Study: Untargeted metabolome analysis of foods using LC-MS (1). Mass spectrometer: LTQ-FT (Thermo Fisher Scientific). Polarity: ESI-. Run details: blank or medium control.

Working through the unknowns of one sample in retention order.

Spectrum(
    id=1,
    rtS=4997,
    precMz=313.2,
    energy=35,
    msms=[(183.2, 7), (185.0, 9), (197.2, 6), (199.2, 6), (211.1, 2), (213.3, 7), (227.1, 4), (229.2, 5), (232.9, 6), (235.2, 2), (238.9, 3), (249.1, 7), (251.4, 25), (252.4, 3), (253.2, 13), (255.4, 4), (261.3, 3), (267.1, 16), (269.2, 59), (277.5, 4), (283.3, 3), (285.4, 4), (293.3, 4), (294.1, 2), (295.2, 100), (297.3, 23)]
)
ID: Best ion formula, uncertain: C18H33O4-. The call may need more than this one scan.

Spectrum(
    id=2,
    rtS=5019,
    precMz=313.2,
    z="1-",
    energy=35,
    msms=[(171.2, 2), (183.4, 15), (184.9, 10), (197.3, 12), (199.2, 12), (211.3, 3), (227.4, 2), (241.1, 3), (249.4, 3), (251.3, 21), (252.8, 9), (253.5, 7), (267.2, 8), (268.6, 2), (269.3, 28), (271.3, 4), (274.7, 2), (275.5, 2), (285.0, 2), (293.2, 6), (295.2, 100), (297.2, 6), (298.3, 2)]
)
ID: Best ion formula, uncertain: C18H33O4-. The call may need more than this one scan.

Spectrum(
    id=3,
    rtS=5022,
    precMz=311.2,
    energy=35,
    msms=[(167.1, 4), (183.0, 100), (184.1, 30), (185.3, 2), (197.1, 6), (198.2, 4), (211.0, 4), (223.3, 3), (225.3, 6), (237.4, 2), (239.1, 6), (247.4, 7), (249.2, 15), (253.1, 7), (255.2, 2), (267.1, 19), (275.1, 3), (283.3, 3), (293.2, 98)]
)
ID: Best ion formula, uncertain: C17H27O3S-. The call may need more than this one scan.

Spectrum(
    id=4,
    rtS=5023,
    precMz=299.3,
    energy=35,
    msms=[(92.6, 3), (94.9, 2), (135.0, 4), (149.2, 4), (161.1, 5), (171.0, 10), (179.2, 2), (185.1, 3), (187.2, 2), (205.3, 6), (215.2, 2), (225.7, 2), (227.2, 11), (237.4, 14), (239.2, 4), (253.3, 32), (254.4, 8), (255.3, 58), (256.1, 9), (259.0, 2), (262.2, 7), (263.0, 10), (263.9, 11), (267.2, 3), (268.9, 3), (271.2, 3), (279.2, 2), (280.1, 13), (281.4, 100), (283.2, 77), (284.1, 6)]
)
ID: Best ion formula, uncertain: C18H35O3-. The call may need more than this one scan.

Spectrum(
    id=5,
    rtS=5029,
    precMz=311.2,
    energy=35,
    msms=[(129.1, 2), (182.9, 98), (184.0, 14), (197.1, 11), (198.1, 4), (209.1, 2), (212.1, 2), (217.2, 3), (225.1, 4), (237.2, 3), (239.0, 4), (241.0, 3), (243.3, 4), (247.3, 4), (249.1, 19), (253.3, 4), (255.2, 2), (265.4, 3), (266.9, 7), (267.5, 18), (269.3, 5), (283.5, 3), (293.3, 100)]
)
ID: Best ion formula, uncertain: C17H27O3S-. The call may need more than this one scan.

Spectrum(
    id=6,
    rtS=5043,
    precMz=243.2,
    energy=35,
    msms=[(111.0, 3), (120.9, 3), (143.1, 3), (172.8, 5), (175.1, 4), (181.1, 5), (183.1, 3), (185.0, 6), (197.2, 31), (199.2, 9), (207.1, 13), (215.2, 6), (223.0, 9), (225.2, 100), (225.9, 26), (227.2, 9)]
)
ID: Best ion formula, uncertain: C14H27O3-. The call may need more than this one scan.

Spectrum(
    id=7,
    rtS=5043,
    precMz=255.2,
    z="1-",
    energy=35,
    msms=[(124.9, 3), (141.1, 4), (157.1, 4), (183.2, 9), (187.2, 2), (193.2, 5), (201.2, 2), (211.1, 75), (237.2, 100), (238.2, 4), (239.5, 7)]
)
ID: Best ion formula, uncertain: C15H27O3-. The call may need more than this one scan.

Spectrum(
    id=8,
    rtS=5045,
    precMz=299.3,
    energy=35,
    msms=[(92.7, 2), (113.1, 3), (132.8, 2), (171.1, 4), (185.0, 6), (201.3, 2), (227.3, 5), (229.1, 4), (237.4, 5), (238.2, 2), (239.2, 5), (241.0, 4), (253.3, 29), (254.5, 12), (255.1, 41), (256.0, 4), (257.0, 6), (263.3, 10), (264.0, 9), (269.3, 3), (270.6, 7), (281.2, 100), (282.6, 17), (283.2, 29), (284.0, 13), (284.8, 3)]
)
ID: Best ion formula, uncertain: C18H35O3-. The call may need more than this one scan.
